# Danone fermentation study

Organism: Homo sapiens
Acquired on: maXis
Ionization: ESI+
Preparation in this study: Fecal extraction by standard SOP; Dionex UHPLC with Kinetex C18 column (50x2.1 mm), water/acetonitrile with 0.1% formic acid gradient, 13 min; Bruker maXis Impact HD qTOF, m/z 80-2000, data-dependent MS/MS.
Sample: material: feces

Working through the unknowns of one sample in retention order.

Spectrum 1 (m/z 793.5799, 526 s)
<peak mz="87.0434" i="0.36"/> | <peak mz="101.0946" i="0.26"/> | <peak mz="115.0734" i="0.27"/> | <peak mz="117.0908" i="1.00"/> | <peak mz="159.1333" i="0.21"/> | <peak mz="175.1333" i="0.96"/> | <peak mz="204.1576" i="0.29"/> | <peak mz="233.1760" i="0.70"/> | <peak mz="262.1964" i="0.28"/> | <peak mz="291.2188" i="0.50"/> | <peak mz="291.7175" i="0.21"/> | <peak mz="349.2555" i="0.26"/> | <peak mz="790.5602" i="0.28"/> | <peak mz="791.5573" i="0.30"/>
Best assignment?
By mass alone: 117.0908 C6H13O2+, 87.0434 C4H7O2+. Formula: undetermined. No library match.

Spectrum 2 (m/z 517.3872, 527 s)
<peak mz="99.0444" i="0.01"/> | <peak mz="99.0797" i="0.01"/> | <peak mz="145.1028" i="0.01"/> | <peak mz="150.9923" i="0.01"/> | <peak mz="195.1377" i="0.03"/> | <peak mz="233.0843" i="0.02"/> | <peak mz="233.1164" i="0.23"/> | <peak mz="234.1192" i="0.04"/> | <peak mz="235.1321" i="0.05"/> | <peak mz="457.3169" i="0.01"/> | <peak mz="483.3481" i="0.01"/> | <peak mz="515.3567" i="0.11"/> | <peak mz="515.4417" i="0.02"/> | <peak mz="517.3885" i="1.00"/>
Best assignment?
C30H54NaO5+; most likely C30H54O5 as [M+Na]+. No structure assigned. A better scan would help confirm this. (p = 0.82).
Annotated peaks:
  99.0444: C5H7O2+
  99.0797: C6H11O+
  195.1377: C12H19O2+
  233.1164: C14H17O3+
  235.1321: C14H19O3+
  517.3885: C30H54NaO5+ precursor

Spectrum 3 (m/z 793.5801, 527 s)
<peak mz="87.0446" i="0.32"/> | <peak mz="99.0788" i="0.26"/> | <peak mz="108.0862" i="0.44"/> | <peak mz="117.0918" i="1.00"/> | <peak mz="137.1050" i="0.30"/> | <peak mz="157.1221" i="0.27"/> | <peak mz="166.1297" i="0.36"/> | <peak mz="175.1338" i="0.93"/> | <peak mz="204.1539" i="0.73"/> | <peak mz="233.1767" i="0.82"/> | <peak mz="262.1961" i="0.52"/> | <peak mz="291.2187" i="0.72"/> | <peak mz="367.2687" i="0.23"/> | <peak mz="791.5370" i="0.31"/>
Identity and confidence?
By mass alone: 157.1221 C9H17O2+, 87.0446 C4H7O2+. Formula: undetermined. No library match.

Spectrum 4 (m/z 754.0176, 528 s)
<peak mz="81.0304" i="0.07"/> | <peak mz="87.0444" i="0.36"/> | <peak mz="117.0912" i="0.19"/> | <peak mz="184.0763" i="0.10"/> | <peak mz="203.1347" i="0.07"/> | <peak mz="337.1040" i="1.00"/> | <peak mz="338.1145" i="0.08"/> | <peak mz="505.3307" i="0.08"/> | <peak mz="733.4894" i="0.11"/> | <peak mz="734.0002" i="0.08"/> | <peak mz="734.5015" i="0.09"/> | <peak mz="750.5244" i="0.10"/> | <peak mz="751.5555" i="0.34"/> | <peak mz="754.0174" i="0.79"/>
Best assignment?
By mass alone: 117.0912 C6H13O2+, 87.0444 C4H7O2+. Formula: undetermined. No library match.

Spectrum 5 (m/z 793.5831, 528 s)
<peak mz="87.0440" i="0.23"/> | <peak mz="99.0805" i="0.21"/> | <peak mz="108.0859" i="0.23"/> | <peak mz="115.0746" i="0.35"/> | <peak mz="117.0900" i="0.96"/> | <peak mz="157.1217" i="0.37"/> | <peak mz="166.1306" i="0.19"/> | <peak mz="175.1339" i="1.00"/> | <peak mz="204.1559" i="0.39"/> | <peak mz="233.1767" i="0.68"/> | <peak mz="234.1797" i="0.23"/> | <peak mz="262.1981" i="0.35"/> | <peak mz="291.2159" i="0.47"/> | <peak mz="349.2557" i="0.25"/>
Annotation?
By mass alone: 99.0805 C6H11O+, 87.0440 C4H7O2+. Formula: undetermined. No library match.

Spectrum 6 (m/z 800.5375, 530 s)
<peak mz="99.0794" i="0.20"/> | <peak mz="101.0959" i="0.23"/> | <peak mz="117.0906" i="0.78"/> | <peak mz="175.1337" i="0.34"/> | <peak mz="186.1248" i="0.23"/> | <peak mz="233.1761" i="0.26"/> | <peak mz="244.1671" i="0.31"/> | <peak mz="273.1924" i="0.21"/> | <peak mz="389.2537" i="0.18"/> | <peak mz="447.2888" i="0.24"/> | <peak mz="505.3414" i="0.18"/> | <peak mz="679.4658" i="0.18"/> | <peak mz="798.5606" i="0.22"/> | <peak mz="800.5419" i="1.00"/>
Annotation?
By mass alone: 117.0906 C6H13O2+, 101.0959 C6H13O+. Formula: undetermined. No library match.

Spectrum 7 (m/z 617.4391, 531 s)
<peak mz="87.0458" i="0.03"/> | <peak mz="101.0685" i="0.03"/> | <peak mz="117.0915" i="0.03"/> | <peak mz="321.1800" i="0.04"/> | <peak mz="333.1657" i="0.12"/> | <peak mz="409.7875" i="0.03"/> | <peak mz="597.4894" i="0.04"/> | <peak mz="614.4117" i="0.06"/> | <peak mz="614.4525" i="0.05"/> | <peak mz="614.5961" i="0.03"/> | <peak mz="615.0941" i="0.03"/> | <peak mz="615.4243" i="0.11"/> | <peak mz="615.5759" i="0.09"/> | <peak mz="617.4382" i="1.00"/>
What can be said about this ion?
Ion formula probably C35H62NaO7+. A better scan would help confirm this.

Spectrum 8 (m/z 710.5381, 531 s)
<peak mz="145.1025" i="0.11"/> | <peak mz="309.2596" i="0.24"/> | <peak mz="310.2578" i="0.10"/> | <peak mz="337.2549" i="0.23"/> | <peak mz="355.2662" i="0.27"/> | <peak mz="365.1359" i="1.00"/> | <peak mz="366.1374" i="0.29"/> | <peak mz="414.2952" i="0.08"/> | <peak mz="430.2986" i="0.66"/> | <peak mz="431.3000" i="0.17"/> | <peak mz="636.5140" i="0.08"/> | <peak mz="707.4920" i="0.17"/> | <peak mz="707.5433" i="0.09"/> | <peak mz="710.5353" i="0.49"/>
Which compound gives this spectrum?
The ion is C44H72NO6+. A better scan would help confirm this.

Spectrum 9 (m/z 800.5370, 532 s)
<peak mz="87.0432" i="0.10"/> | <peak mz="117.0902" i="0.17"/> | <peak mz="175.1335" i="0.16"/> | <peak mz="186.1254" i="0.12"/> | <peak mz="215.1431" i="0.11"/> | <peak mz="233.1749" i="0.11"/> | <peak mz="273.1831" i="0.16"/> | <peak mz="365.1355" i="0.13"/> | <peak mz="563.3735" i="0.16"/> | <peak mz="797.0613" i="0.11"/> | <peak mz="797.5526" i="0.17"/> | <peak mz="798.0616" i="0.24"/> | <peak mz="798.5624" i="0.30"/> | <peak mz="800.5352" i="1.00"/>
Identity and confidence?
Formula: undetermined. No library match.

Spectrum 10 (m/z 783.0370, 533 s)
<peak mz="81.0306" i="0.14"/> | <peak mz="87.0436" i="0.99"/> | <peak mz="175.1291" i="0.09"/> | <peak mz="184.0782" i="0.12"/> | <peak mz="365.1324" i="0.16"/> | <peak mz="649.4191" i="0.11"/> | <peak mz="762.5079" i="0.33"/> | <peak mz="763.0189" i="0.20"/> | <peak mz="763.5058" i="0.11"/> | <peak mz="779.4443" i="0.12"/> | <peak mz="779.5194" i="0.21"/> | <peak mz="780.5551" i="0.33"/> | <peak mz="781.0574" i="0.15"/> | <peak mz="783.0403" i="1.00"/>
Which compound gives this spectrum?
By mass alone: 87.0436 C4H7O2+. Formula: undetermined. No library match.

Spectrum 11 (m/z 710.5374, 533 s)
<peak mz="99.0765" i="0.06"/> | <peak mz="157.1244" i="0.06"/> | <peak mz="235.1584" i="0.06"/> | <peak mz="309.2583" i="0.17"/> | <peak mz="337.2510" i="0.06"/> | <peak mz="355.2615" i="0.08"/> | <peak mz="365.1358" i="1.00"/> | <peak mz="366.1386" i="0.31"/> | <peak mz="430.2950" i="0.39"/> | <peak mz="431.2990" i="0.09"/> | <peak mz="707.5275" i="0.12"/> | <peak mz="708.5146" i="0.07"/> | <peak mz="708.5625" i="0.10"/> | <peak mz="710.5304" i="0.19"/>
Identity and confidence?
The ion is C44H72NO6+. A better scan would help confirm this.

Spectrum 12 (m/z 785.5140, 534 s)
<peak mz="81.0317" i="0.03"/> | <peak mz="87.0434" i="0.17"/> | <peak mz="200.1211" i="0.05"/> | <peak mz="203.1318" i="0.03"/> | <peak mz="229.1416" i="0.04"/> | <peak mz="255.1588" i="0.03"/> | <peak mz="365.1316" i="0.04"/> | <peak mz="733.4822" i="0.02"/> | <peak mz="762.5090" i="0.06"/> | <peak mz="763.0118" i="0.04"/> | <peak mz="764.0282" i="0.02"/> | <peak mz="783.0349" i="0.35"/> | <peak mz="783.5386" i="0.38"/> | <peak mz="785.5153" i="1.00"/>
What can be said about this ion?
By mass alone: 87.0434 C4H7O2+. Formula: undetermined. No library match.

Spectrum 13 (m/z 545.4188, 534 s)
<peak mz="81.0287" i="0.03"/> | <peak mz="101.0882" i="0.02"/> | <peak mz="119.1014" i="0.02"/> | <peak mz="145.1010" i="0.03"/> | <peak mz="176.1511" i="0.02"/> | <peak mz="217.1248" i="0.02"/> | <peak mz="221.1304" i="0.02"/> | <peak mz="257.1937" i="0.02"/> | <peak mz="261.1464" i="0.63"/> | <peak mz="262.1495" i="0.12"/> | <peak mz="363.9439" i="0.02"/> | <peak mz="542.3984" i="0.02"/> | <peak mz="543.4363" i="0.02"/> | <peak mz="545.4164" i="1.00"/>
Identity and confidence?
Ion formula probably C34H57O5+. A better scan would help confirm this.

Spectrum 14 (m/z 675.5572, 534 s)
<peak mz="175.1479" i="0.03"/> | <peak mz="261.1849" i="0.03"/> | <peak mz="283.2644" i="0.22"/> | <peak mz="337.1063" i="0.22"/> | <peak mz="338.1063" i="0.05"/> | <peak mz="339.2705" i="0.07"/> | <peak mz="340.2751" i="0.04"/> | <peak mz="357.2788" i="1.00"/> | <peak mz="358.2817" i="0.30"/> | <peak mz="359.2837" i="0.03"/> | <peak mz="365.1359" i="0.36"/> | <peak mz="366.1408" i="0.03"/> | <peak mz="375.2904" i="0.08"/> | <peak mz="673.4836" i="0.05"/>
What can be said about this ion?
Ion formula probably C42H75O6+.

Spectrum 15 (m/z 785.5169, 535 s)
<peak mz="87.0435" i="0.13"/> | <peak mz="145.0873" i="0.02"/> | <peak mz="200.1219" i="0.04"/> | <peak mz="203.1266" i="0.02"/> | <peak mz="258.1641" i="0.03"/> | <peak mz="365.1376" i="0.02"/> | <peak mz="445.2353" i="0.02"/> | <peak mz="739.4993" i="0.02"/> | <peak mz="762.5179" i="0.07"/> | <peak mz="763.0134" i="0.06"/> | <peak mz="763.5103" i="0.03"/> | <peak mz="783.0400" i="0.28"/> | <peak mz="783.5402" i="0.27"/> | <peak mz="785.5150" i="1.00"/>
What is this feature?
By mass alone: 87.0435 C4H7O2+. Formula: undetermined. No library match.

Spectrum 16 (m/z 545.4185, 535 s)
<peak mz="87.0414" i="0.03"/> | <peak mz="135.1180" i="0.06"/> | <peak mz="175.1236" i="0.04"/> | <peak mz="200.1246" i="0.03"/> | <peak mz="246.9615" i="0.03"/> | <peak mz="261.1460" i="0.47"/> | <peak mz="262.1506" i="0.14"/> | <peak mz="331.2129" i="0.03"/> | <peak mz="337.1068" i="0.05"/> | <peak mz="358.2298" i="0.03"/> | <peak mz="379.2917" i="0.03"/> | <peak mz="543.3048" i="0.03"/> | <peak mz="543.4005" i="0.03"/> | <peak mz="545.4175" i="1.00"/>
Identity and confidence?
Ion formula probably C34H57O5+. A better scan would help confirm this.

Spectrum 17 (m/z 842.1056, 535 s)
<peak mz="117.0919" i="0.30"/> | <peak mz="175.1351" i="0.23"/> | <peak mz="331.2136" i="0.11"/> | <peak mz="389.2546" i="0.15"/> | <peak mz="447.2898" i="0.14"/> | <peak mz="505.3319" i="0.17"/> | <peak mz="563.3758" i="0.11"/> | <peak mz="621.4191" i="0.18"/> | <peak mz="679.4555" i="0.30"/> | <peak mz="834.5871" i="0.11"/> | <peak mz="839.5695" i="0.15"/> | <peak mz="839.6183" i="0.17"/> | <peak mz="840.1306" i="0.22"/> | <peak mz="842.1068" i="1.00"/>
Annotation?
Formula: undetermined. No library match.

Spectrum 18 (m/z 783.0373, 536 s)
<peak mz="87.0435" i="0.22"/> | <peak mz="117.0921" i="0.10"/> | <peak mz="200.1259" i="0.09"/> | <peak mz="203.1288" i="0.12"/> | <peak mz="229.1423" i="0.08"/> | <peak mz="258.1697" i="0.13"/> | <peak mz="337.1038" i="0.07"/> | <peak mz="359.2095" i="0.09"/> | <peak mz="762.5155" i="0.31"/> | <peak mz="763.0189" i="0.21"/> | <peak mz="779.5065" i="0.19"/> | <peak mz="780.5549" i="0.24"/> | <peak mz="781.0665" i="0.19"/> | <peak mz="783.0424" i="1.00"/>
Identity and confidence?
By mass alone: 87.0435 C4H7O2+. Formula: undetermined. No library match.

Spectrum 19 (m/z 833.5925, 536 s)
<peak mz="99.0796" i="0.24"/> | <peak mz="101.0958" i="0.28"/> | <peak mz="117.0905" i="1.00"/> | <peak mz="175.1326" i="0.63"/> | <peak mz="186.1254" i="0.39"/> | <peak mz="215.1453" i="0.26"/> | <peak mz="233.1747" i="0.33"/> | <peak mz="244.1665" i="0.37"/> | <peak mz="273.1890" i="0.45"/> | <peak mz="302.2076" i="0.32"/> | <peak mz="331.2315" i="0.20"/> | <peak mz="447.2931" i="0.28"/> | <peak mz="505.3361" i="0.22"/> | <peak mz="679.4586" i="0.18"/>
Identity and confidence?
By mass alone: 101.0958 C6H13O+. Formula: undetermined. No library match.

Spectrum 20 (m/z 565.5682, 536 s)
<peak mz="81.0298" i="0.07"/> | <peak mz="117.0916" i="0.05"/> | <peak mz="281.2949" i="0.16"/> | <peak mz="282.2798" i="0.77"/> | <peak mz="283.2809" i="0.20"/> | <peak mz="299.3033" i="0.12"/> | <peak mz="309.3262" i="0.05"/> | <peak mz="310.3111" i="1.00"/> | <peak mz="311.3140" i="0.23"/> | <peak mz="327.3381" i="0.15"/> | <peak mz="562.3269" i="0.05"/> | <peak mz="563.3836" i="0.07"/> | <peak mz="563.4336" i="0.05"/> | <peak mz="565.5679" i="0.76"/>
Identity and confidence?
Likely N-[2-(hexadecanoylamino)ethyl]octadecanamide, CCCCCCCCCCCCCCCCCC(=O)NCCNC(=O)CCCCCCCCCCCCCCC or a close isomer (C36H72N2O2, [M+H]+). Class: Fatty Acyls. A better scan would help confirm this. (p = 0.71).
Annotated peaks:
  117.0916: C6H13O2+
  281.2949: C18H37N2+
  282.2798: C18H36NO+
  309.3262: C20H41N2+
  310.3111: C20H40NO+
  565.5679: C36H73N2O2+ precursor
Possible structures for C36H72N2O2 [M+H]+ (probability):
  71% N-[2-(hexadecanoylamino)ethyl]octadecanamide, CCCCCCCCCCCCCCCCCC(=O)NCCNC(=O)CCCCCCCCCCCCCCC
  29% none of these

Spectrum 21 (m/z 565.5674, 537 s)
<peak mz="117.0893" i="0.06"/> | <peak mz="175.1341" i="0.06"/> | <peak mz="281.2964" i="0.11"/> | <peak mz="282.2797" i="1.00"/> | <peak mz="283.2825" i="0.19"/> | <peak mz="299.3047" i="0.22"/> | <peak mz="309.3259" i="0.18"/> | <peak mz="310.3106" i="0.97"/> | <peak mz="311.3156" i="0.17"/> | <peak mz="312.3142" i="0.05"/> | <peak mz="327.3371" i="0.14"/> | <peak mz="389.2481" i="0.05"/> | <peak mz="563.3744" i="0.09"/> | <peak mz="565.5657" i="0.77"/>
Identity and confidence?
Likely N-[2-(hexadecanoylamino)ethyl]octadecanamide, CCCCCCCCCCCCCCCCCC(=O)NCCNC(=O)CCCCCCCCCCCCCCC or a close isomer (C36H72N2O2, [M+H]+). (p = 0.72).
Annotated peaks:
  282.2797: C18H36NO+
  299.3047: C18H39N2O+
  309.3259: C20H41N2+
  310.3106: C20H40NO+
  327.3371: C20H43N2O+
  565.5657: C36H73N2O2+ precursor
Possible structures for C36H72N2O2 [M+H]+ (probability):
  72% N-[2-(hexadecanoylamino)ethyl]octadecanamide, CCCCCCCCCCCCCCCCCC(=O)NCCNC(=O)CCCCCCCCCCCCCCC
  28% none of these

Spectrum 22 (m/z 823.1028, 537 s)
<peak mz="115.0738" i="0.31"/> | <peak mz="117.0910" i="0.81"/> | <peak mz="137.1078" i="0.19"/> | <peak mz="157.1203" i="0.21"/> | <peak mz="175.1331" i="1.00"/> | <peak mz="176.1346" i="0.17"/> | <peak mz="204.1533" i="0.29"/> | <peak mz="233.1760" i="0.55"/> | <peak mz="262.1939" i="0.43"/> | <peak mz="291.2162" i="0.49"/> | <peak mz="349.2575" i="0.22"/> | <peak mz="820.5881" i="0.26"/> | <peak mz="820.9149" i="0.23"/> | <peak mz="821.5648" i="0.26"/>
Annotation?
By mass alone: 137.1078 C8H13N2+, 117.0910 C6H13O2+. Formula: undetermined. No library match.

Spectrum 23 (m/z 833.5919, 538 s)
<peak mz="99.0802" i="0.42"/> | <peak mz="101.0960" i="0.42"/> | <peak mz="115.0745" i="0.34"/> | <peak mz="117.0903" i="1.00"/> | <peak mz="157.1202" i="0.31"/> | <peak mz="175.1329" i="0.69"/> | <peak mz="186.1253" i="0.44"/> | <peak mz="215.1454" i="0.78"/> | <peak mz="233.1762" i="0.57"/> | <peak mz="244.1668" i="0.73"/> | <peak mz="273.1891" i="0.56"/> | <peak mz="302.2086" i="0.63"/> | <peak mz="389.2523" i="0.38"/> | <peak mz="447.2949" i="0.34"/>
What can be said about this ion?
By mass alone: 101.0960 C6H13O+, 99.0802 C6H11O+. Formula: undetermined. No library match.

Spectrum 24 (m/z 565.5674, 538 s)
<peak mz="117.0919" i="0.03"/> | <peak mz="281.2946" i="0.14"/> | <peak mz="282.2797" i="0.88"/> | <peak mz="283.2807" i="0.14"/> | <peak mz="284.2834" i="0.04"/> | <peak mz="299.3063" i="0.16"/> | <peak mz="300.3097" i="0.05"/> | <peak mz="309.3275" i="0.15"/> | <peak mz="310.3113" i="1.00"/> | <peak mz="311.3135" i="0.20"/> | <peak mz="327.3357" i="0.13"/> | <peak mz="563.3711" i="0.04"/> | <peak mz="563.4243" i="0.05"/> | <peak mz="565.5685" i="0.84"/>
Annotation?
Likely N-[2-(hexadecanoylamino)ethyl]octadecanamide, CCCCCCCCCCCCCCCCCC(=O)NCCNC(=O)CCCCCCCCCCCCCCC or a close isomer (C36H72N2O2, [M+H]+). Class: Fatty Acyls. (p = 0.72).
Annotated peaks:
  281.2946: C18H37N2+
  282.2797: C18H36NO+
  299.3063: C18H39N2O+
  309.3275: C20H41N2+
  310.3113: C20H40NO+
  327.3357: C20H43N2O+
  565.5685: C36H73N2O2+ precursor
Possible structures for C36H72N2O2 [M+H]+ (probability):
  72% N-[2-(hexadecanoylamino)ethyl]octadecanamide, CCCCCCCCCCCCCCCCCC(=O)NCCNC(=O)CCCCCCCCCCCCCCC
  28% none of these

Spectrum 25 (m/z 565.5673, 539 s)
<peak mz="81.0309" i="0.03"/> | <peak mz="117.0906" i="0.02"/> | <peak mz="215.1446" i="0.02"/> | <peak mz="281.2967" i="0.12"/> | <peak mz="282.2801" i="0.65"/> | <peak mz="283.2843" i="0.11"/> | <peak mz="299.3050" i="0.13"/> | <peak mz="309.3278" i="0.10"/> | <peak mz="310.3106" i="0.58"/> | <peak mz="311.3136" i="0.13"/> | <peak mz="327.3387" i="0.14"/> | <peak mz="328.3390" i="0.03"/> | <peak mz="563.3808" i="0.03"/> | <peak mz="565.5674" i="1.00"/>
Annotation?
The ion is C36H73N2O2+. A better scan would help confirm this.

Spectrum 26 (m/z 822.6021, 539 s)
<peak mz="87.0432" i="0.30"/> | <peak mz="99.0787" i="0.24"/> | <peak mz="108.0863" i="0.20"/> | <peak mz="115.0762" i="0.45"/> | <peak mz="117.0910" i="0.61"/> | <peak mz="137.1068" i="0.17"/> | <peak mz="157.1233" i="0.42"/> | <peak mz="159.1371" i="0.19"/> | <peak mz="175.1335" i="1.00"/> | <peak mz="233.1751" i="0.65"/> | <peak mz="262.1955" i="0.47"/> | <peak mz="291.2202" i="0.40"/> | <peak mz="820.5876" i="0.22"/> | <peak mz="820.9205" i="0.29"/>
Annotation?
By mass alone: 137.1068 C8H13N2+, 117.0910 C6H13O2+, 87.0432 C4H7O2+. Formula: undetermined. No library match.

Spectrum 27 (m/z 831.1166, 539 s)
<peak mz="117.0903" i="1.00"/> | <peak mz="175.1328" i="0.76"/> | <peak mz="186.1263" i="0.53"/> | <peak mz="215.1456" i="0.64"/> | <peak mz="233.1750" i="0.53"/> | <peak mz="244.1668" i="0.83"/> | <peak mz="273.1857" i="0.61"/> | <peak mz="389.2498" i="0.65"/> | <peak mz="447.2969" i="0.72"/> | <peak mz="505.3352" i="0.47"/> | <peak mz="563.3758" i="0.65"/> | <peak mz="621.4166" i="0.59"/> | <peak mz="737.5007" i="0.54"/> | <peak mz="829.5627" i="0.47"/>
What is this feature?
Formula: undetermined. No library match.

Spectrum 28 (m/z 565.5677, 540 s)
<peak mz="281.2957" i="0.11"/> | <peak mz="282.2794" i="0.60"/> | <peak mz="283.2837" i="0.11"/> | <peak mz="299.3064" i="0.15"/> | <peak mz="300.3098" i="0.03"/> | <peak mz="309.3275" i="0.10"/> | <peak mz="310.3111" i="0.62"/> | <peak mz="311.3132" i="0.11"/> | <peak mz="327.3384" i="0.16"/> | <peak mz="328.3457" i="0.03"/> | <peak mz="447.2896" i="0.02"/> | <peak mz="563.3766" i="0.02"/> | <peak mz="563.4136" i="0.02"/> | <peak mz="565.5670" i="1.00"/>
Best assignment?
Likely N-[2-(hexadecanoylamino)ethyl]octadecanamide, CCCCCCCCCCCCCCCCCC(=O)NCCNC(=O)CCCCCCCCCCCCCCC or a close isomer (C36H72N2O2, [M+H]+). Class: Fatty Acyls. (p = 0.73).
Annotated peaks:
  281.2957: C18H37N2+
  282.2794: C18H36NO+
  299.3064: C18H39N2O+
  309.3275: C20H41N2+
  310.3111: C20H40NO+
  565.5670: C36H73N2O2+ precursor
Possible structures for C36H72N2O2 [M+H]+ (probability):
  73% N-[2-(hexadecanoylamino)ethyl]octadecanamide, CCCCCCCCCCCCCCCCCC(=O)NCCNC(=O)CCCCCCCCCCCCCCC
  27% none of these

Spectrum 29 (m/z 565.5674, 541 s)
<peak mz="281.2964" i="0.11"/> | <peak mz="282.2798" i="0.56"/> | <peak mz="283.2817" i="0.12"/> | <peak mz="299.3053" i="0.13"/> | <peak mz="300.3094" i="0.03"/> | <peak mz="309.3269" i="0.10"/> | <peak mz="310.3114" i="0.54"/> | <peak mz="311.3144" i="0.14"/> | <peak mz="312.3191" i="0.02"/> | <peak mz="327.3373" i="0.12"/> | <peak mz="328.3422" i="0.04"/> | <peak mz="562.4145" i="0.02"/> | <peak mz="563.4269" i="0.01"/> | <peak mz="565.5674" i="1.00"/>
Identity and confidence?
Likely N-[2-(hexadecanoylamino)ethyl]octadecanamide, CCCCCCCCCCCCCCCCCC(=O)NCCNC(=O)CCCCCCCCCCCCCCC or a close isomer (C36H72N2O2, [M+H]+). Class: Fatty Acyls. (p = 0.73).
Annotated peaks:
  282.2798: C18H36NO+
  299.3053: C18H39N2O+
  309.3269: C20H41N2+
  310.3114: C20H40NO+
  327.3373: C20H43N2O+
  565.5674: C36H73N2O2+ precursor
Possible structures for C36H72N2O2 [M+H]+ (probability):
  73% N-[2-(hexadecanoylamino)ethyl]octadecanamide, CCCCCCCCCCCCCCCCCC(=O)NCCNC(=O)CCCCCCCCCCCCCCC
  27% none of these
